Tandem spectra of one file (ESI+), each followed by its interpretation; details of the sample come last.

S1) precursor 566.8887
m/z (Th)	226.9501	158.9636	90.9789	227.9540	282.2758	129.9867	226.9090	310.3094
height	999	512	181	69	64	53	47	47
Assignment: Reads as inorganic or metal-containing ion. Elutes at 650 s.

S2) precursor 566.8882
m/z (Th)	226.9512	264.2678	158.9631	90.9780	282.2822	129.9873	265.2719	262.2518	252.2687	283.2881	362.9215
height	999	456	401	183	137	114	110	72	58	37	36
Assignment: Reads as inorganic or metal-containing ion. Elutes at 663 s.

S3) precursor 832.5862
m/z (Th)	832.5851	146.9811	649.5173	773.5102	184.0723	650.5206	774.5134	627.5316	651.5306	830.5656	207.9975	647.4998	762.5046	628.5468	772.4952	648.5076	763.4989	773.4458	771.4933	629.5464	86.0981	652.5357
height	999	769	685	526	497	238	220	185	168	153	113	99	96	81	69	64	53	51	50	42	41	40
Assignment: Precursor loses C3H9N to 773.5102. Ion formula probably C46H84NNaO8P+. Likely class: Glycerophospholipids. Elutes at 607 s.

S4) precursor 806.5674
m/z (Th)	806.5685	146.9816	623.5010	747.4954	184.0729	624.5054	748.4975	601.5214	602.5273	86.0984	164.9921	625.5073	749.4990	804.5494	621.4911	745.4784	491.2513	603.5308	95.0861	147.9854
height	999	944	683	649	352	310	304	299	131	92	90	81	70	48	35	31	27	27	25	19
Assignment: Precursor loses C3H9N to 747.4954. Fragments: 747.4954 C41H73NaO8P+, 164.9921 C2H7NaO5P+, 146.9816 C2H5NaO4P+. Ion formula probably C44H82NNaO8P+. Likely class: Glycerophospholipids. Elutes at 603 s.

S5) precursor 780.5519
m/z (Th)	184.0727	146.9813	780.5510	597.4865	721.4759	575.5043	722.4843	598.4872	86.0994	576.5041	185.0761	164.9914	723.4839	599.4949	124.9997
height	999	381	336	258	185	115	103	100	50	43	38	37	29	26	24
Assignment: Precursor loses C3H9N to 721.4759. Peaks explained: 721.4759 C39H71NaO8P+, 146.9813 C2H5NaO4P+. Ion formula probably C42H80NNaO8P+. Likely class: Glycerophospholipids. Elutes at 616 s.

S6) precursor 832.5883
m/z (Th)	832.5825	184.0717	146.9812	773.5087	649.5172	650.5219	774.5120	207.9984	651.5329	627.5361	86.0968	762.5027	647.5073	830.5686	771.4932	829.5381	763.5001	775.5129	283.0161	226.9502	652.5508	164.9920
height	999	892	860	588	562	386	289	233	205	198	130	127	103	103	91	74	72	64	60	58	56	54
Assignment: Main product ions: 773.5087 C43H75NaO8P+, 650.5219 C37H74NNaO4P+, 146.9812 C2H5NaO4P+. Ion formula probably C46H84NNaO8P+. Likely class: Glycerophospholipids. Elutes at 608 s.

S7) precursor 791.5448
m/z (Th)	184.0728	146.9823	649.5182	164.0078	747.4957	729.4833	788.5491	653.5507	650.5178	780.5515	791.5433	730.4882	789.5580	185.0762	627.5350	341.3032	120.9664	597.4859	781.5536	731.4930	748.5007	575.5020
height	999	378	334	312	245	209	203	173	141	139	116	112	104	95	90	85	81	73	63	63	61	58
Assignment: Ion formula probably C45H77NO8P+. The selected precursor is its M+1 isotope peak. Elutes at 590 s.

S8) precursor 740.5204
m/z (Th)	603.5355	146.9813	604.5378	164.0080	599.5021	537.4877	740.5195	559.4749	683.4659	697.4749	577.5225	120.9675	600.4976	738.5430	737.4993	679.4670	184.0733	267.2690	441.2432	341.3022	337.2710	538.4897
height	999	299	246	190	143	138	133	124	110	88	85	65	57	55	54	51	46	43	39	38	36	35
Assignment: Precursor loses C2H8NO4P to 599.5021. Likely the lipid PE 36:4 (C41H74NO8P, [M+H]+). A better scan would help confirm this. Elutes at 608 s.

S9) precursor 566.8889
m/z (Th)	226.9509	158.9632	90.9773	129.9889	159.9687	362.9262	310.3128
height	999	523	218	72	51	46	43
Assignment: Reads as inorganic or metal-containing ion. Elutes at 666 s.

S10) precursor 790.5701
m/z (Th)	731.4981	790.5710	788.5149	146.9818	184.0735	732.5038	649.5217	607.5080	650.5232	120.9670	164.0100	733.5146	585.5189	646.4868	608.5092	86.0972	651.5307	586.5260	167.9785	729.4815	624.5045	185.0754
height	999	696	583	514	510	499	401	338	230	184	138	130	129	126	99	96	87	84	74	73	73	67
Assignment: Precursor loses C3H9N to 731.4981. Assigned ions: 733.5146 C41H75NaO7P+, 731.4981 C41H73NaO7P+, 650.5232 C37H74NNaO4P+, 649.5217 C43H69O4+, 585.5189 C37H70NaO3+, 146.9818 C2H5NaO4P+. Ion formula probably C44H82NNaO7P+. Likely class: Glycerophospholipids. Elutes at 615 s.

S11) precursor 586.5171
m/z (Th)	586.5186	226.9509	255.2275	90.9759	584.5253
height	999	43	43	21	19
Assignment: Composition C36H69NNaO3+; not identified further. This ion alone may not settle the call. Elutes at 656 s.

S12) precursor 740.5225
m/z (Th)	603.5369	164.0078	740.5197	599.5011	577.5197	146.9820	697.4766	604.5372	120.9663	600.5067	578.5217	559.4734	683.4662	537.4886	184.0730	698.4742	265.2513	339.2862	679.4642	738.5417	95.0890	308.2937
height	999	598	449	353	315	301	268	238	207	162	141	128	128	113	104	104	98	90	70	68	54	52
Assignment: Precursor loses C3H6 to 698.4742, C2H8NO4P to 599.5011. Ion formula probably C41H75NO8P+. A better scan would help confirm this. Elutes at 592 s.

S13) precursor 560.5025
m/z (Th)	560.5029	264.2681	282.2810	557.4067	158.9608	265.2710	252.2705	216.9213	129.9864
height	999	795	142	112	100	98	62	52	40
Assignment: Likely the lipid Cer 34:1;O2 (C34H67NO3, [M+Na]+). This ion alone may not settle the call. Elutes at 653 s.

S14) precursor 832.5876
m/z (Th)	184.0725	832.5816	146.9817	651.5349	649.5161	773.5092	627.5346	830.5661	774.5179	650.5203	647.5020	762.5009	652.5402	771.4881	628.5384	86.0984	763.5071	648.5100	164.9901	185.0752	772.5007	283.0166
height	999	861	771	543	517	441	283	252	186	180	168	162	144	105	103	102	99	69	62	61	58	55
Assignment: Likely the lipid PC 40:7 (C48H82NO8P, [M+H]+). A better scan would help confirm this. Elutes at 600 s.

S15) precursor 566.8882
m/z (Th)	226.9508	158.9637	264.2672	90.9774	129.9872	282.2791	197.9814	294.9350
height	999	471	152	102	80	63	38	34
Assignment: Reads as inorganic or metal-containing ion. Elutes at 664 s.

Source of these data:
Species: Mus musculus
MS platform: impact
Preparation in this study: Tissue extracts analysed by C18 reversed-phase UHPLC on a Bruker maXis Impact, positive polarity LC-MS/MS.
Method: C18 RP-UHPLC positive maXis Impact
Material: cervix
Tags: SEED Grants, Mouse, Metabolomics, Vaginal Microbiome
